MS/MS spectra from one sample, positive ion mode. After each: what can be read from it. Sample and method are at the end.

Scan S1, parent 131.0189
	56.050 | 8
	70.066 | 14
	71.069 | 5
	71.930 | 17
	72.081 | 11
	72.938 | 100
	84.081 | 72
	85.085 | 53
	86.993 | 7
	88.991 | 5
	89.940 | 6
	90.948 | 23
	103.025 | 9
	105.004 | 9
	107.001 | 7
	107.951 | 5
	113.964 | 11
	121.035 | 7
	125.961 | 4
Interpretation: No formula scored well. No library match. The spectrum may be mixed. Retention 1.3 min. CE 60.

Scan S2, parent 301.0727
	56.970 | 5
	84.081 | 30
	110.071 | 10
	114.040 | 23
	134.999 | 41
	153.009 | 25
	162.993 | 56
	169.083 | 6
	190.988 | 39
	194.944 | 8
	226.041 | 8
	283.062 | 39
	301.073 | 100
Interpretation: By mass alone: 110.071 C5H8N3+, 84.081 C5H10N+. No formula scored well. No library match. The spectrum may be mixed. Retention 1.3 min. CE 60.

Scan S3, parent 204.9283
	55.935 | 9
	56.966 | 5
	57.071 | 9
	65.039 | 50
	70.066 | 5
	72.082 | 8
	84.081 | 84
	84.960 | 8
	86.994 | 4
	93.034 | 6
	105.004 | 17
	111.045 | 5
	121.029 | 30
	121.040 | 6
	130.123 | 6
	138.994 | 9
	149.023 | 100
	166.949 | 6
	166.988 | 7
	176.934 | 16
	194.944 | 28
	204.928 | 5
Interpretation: No formula scored well. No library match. The spectrum may be mixed. Retention 1.3 min. CE 60.

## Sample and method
Sample origin: Rattus norvegicus
Acquired on: Thermo Q Exactive Orbitrap
This injection: health: CCl4-induced liver fibrosis; material: feces; time: 2 weeks; dose: 100 mg/kg body weight; concentration: 100 mg/kg (body weight)
Dataset: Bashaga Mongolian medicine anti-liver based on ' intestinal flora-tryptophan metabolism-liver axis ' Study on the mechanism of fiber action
